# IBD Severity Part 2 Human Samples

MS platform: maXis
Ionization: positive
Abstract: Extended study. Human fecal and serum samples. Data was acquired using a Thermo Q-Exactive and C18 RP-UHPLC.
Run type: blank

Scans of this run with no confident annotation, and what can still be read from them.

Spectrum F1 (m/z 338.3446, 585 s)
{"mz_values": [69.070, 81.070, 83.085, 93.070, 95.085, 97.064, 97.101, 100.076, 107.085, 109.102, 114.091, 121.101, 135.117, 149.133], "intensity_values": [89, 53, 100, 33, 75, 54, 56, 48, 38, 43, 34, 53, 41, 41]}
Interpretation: Likely the lipid FA 22:1 amide (C22H43NO, [M+H]+). (p = 0.82).
Peak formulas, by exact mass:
69.070: C5H9+
81.070: C6H9+
83.085: C6H11+
93.070: C7H9+
95.085: C7H11+
97.064: C6H9O+
97.101: C7H13+
100.076: C5H10NO+
107.085: C8H11+
109.102: C8H13+
114.091: C6H12NO+
121.101: C9H13+
135.117: C10H15+
149.133: C11H17+ loss of C11H27NO

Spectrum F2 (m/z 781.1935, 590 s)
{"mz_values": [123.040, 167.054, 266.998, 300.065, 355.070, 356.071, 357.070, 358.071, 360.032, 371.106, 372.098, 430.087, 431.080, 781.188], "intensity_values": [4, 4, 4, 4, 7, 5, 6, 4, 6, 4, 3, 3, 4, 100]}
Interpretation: Reads as siloxane background ion. This scan alone may not settle the call. (p = 0.92)

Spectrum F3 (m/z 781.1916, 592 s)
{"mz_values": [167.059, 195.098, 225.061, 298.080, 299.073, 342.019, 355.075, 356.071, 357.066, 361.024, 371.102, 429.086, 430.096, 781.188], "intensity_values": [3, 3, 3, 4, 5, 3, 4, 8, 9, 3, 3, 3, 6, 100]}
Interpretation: Reads as siloxane background ion. This scan alone may not settle the call. (p = 0.86)

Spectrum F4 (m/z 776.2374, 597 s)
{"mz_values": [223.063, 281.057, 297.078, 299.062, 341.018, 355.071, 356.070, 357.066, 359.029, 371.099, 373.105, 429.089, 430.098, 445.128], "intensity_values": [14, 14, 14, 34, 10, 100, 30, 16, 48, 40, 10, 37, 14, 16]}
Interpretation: Reads as siloxane background ion. (p = 0.95)

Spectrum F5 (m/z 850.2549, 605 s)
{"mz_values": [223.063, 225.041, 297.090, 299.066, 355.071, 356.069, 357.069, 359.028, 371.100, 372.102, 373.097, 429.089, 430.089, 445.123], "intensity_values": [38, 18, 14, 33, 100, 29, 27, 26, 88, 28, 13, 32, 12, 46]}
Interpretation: Reads as siloxane background ion. (p = 0.95)

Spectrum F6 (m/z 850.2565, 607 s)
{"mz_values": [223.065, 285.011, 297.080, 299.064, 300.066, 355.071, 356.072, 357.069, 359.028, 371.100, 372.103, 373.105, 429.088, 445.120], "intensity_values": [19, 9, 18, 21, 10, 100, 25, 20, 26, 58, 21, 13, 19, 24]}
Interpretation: Reads as siloxane background ion. (p = 0.95)

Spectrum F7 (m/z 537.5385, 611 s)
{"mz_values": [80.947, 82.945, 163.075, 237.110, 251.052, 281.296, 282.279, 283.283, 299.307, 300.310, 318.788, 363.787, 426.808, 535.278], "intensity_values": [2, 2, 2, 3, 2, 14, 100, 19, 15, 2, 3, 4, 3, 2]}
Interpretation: Tentatively N-[2-(hexadecanoylamino)ethyl]hexadecanamide, CCCCCCCCCCCCCCCC(=O)NCCNC(=O)CCCCCCCCCCCCCCC or a related isomer (C34H68N2O2, [M+H]+). Likely class: Fatty Acyls. (p = 0.67).
Ranked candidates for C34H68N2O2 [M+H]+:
N-[2-(hexadecanoylamino)ethyl]hexadecanamide, CCCCCCCCCCCCCCCC(=O)NCCNC(=O)CCCCCCCCCCCCCCC 0.67
not listed 0.33
Peak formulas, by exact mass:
281.296: C18H37N2+
282.279: C18H36NO+
299.307: C18H39N2O+

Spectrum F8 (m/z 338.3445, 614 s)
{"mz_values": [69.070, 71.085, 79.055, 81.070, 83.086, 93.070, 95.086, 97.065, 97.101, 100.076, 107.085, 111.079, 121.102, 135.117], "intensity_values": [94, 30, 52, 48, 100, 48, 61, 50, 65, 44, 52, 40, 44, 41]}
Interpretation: Likely the lipid FA 22:1 amide (C22H43NO, [M+H]+). (p = 0.82).
Peak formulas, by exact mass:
69.070: C5H9+
71.085: C5H11+
79.055: C6H7+
81.070: C6H9+
83.086: C6H11+
93.070: C7H9+
95.086: C7H11+
97.065: C6H9O+
97.101: C7H13+
100.076: C5H10NO+
107.085: C8H11+
111.079: C7H11O+
121.102: C9H13+
135.117: C10H15+

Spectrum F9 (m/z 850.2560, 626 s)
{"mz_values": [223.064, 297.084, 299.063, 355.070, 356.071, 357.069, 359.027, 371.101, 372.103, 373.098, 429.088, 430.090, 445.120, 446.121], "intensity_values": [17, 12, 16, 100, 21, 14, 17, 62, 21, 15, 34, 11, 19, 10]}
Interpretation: Reads as siloxane background ion. (p = 0.95)

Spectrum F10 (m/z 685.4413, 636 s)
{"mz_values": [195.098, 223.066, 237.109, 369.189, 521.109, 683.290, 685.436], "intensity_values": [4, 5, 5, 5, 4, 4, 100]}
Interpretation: Tentative composition C42H63NaO4P+. This ion alone may not settle the call.

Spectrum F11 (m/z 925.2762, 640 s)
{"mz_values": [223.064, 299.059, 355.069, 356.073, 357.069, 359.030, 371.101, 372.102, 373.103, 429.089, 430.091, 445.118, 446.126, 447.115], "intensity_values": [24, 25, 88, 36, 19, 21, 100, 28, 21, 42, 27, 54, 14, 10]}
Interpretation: Reads as siloxane background ion. (p = 0.95)

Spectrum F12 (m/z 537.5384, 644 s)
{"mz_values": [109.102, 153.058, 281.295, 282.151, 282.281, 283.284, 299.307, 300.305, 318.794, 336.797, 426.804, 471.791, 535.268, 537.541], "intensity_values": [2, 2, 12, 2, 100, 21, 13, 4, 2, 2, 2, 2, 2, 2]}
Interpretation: Tentatively N-[2-(hexadecanoylamino)ethyl]hexadecanamide, CCCCCCCCCCCCCCCC(=O)NCCNC(=O)CCCCCCCCCCCCCCC or a related isomer (C34H68N2O2, [M+H]+). (p = 0.63).
Ranked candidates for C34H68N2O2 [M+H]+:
N-[2-(hexadecanoylamino)ethyl]hexadecanamide, CCCCCCCCCCCCCCCC(=O)NCCNC(=O)CCCCCCCCCCCCCCC 0.63
not listed 0.37
Peak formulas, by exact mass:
281.295: C18H37N2+
282.281: C18H36NO+
299.307: C18H39N2O+

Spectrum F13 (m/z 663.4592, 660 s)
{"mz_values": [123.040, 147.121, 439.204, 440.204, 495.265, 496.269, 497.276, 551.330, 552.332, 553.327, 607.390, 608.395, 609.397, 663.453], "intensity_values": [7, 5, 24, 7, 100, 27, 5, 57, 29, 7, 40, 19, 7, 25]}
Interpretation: [M+H]+ of C42H63O4P, probably Tris(2,4-di-tert-butylphenyl)phosphate, CC(C)(C)c1ccc(OP(=O)(Oc2ccc(C(C)(C)C)cc2C(C)(C)C)Oc2ccc(C(C)(C)C)cc2C(C)(C)C)c(C(C)(C)C)c1. Likely class: Organic phosphoric acids and derivatives. (p = 0.83).
Ranked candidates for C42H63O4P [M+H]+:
Tris(2,4-di-tert-butylphenyl)phosphate, CC(C)(C)c1ccc(OP(=O)(Oc2ccc(C(C)(C)C)cc2C(C)(C)C)Oc2ccc(C(C)(C)C)cc2C(C)(C)C)c(C(C)(C)C)c1 0.83
not listed 0.17
Peak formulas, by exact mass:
439.204: C26H32O4P+
495.265: C30H40O4P+ loss of C12H24
497.276: C30H42O4P+ loss of C12H22
551.330: C34H48O4P+ loss of C8H16
607.390: C38H56O4P+ loss of C4H8
663.453: precursor

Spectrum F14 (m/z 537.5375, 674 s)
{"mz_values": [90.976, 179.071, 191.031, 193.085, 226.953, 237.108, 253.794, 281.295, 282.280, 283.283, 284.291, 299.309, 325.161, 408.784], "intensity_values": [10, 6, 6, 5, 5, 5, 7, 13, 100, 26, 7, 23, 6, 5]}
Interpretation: Tentatively N-[2-(hexadecanoylamino)ethyl]hexadecanamide, CCCCCCCCCCCCCCCC(=O)NCCNC(=O)CCCCCCCCCCCCCCC or a related isomer (C34H68N2O2, [M+H]+). Likely class: Fatty Acyls. (p = 0.61).
Ranked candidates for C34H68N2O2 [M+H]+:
N-[2-(hexadecanoylamino)ethyl]hexadecanamide, CCCCCCCCCCCCCCCC(=O)NCCNC(=O)CCCCCCCCCCCCCCC 0.61
not listed 0.39
Peak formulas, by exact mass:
281.295: C18H37N2+
282.280: C18H36NO+
284.291: C18H38NO+

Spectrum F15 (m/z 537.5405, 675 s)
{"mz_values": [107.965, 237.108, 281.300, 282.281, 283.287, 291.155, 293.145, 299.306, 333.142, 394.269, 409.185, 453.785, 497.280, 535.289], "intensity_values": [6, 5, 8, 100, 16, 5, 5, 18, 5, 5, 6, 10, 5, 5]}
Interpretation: Tentative composition C34H69N2O2+. This scan alone may not settle the call.

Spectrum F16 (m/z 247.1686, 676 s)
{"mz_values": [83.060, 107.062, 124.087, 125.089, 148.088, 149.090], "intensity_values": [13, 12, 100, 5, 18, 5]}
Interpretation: Tentative composition C12H19N6+. (p = 0.74).
Peak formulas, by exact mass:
83.060: C4H7N2+ loss of C8H12N4
124.087: C6H10N3+ loss of C6H9N3

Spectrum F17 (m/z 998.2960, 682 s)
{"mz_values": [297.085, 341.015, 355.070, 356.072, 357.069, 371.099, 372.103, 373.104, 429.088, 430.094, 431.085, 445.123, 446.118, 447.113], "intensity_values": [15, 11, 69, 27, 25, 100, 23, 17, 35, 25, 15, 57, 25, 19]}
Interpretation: Reads as siloxane background ion. This scan alone may not settle the call. (p = 0.93)

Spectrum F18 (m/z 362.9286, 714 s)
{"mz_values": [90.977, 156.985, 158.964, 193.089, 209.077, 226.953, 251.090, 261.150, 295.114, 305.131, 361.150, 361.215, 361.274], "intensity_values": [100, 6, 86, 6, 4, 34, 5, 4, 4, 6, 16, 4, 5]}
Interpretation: Reads as inorganic or metal-containing ion. (p = 0.80)

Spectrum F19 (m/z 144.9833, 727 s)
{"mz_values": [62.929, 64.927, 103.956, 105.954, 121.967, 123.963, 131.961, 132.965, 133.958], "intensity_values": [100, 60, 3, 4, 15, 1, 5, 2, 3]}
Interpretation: Reads as inorganic or metal-containing ion. (p = 0.80)

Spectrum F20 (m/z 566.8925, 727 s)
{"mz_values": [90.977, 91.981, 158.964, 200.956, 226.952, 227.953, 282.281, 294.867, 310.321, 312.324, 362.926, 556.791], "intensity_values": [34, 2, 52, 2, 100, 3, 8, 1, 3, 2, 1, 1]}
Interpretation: Reads as inorganic or metal-containing ion. (p = 0.80)

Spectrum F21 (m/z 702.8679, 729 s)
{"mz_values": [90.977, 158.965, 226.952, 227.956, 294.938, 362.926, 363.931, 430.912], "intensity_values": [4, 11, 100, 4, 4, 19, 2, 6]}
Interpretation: Probably not a sample metabolite as such: salt cluster ion, C7H14O21P2Na9+. This scan alone may not settle the call. (p = 0.60)

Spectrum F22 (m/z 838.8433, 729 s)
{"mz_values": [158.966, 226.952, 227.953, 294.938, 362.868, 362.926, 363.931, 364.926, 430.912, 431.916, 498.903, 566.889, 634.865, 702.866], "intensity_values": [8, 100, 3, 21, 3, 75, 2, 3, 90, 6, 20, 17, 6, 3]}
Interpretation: Probably not a sample metabolite as such: salt cluster ion, C12H8O20F6Na11+. (p = 0.89)

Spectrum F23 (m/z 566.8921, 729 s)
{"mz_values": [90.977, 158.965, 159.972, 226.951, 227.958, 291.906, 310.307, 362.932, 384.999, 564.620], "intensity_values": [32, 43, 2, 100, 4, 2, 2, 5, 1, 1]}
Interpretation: Reads as inorganic or metal-containing ion. (p = 0.80)

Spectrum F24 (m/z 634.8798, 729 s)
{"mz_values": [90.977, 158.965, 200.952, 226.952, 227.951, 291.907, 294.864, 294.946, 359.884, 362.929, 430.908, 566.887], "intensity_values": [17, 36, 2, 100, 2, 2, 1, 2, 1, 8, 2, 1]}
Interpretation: Reads as inorganic or metal-containing ion. (p = 0.80)

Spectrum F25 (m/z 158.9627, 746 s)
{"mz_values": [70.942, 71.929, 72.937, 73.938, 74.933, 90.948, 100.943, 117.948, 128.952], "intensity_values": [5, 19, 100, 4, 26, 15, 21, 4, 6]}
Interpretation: Reads as inorganic or metal-containing ion. (p = 0.80)
